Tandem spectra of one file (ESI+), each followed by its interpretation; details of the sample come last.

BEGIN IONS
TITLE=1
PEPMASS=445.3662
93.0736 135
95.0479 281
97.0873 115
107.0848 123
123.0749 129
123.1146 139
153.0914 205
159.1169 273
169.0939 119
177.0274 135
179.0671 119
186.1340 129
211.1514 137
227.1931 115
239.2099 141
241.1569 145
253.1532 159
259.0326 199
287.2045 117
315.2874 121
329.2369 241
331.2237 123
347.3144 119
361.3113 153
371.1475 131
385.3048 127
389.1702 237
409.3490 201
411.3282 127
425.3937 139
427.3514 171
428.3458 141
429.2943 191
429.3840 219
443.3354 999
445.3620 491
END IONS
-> Tentative composition C29H49O3+. This scan alone may not settle the call. Much of the strong signal is not assigned to this ion. Observed at 476 s.

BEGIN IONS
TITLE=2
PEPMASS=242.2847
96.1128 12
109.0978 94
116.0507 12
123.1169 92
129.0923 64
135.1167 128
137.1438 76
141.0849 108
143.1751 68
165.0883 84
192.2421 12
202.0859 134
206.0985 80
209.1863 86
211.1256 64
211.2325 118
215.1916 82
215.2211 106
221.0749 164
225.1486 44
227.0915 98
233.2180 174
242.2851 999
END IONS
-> Tentative composition C16H36N+. Observed at 477 s.

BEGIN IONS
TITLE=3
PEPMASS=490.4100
95.0498 99 C6H7O+
97.1009 115 C7H13+
99.0386 100
107.0894 102
109.0626 129
117.0702 130 C9H9+
123.0773 97
124.0761 139
125.0969 364 C8H13O+
143.1047 241
149.1308 119
157.1231 119 C9H17O2+
177.1110 102
215.1800 104 C16H23+
216.8658 100
217.1450 299 C14H19NO+•
219.1345 109
220.1833 104 C15H24O+•
221.2287 99
227.1635 124 C13H23O3+
239.2389 167
240.1630 110
247.1644 105
251.1618 97
307.2721 100
313.2743 413 C19H37O3+
314.2749 139
327.2853 97
378.3102 110
397.1516 102
455.3725 999 C27H51O5+
455.4384 139
456.3752 220
457.3814 102
487.3594 224
488.3616 566
END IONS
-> Ion formula C27H56NO6+; adduct and structure open. This scan alone may not settle the call. Observed at 478 s.

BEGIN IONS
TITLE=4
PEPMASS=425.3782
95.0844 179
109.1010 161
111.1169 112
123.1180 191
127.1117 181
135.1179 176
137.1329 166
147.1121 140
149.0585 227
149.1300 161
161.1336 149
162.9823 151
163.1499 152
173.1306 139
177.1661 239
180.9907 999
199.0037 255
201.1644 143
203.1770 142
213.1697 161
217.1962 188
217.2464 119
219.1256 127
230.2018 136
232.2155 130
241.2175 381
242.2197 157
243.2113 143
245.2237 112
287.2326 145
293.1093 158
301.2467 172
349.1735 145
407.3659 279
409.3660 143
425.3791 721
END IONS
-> Tentative composition C30H49O+. Much of the strong signal is not assigned to this ion. Observed at 480 s.

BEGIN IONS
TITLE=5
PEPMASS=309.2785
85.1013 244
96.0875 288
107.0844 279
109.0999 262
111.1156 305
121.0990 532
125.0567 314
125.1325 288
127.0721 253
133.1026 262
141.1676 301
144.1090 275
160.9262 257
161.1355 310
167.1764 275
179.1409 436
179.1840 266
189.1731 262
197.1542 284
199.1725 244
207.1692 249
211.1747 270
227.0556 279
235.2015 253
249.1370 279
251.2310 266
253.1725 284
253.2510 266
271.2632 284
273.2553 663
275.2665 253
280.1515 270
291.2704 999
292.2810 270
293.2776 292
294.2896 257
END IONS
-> Ion formula C20H37O2+; adduct and structure open. Observed at 480 s.

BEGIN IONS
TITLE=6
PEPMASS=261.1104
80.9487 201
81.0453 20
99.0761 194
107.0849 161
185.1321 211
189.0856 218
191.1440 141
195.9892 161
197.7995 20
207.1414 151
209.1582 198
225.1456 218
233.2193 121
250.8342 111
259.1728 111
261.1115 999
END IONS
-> Fragments with one fitting formula: 107.0849 C8H11+, 81.0453 C4H5N2+. Observed at 481 s.

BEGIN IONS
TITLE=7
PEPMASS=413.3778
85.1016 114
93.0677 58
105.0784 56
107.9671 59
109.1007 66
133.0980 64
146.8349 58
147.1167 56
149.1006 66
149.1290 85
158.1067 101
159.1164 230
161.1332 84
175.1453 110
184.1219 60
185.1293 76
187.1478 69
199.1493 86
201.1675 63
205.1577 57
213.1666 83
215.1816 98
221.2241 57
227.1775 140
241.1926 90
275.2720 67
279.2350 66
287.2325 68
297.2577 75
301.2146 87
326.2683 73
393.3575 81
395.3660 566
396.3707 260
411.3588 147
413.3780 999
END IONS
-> Ion formula C29H49O+; adduct and structure open. This scan alone may not settle the call. Observed at 483 s.

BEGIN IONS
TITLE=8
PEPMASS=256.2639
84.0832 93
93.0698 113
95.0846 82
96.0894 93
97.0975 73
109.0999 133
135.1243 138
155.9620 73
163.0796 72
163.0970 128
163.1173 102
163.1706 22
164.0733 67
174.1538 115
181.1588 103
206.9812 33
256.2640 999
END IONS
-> Tentative composition C16H34NO+. Observed at 483 s.

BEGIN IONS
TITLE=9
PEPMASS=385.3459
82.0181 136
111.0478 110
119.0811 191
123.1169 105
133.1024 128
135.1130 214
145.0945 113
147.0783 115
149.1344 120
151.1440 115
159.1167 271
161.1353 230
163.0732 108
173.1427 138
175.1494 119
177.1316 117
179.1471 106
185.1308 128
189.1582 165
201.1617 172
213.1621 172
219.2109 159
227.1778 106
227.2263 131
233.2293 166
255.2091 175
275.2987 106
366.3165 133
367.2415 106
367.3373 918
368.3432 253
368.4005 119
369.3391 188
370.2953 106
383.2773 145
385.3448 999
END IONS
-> Ion formula C27H45O+; adduct and structure open. Observed at 483 s.

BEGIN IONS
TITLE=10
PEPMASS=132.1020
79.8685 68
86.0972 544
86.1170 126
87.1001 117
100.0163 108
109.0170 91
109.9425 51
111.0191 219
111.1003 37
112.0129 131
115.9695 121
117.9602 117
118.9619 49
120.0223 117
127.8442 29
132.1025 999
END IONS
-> [M+H]+ of C6H13NO2; a weak lead is Leucine, CC(C)CC(N)C(=O)O or something close to it. Observed at 487 s.

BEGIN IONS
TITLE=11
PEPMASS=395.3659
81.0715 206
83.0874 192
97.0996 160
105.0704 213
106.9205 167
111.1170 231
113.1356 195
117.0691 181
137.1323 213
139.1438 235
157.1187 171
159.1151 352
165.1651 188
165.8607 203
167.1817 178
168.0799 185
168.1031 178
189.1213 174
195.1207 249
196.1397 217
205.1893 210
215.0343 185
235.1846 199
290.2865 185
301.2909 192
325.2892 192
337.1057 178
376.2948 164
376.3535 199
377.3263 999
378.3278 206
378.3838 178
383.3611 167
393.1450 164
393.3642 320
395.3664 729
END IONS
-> Tentative composition C27H48Na+. Much of the strong signal is not assigned to this ion. Observed at 488 s.

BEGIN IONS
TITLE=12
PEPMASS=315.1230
95.0885 156
101.0686 87
105.0318 216
106.0404 50
135.1698 70
148.9963 82
149.0603 999 C9H9O2+
149.1346 81
150.0650 111
155.8826 20
189.1129 47
213.1494 52
223.2110 72
230.9752 41
243.1616 59
256.1320 76
259.0320 75
261.2313 64
263.1529 72
278.2118 76
279.2638 75
280.2779 65
296.3014 69
297.2397 86
298.2859 72
END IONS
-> Ion C18H19O5+, likely [M+H]+ of C18H18O5; structure open. Observed at 490 s.
Structure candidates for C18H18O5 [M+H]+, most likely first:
Diethylene glycol dibenzoate, O=C(OCCOCCOC(=O)c1ccccc1)c1ccccc1 (0.40)
not listed (0.60)

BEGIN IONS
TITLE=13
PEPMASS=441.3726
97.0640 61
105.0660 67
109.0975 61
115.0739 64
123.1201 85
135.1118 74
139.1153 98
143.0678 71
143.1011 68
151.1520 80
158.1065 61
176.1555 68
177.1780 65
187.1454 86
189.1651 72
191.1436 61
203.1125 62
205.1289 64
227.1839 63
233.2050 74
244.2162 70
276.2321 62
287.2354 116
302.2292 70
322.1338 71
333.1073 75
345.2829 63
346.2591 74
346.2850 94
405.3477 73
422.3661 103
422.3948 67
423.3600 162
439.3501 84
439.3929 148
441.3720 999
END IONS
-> Tentative composition C30H49O2+. Observed at 496 s.

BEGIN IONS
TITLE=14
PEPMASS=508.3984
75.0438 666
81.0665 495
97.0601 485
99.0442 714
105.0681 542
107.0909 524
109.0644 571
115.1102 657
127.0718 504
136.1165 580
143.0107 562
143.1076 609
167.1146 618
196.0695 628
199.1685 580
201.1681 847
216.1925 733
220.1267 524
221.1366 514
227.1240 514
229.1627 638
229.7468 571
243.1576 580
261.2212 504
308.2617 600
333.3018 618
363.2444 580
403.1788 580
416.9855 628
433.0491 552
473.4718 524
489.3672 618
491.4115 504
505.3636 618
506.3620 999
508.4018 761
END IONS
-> Tentative composition C30H54NO5+. This scan alone may not settle the call. Much of the strong signal is not assigned to this ion. Observed at 496 s.

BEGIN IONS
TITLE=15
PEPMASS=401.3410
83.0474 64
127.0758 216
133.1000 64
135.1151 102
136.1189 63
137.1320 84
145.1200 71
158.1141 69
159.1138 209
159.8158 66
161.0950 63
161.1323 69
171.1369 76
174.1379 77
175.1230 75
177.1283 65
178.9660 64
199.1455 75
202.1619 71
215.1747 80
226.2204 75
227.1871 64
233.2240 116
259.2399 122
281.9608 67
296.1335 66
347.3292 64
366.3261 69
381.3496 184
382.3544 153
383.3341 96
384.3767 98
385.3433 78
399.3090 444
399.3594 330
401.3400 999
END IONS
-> Tentative composition C27H45O2+. Observed at 497 s.

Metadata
Organism or sample type: Homo sapiens
Mass spectrometer: maXis
Preparation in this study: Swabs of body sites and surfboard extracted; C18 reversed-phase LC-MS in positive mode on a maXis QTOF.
Method: C18 reversed phase, positive mode, maXis
Material: skin swab: Ear
Project: Surferbiome Ireland
Keywords: surfer, american gut
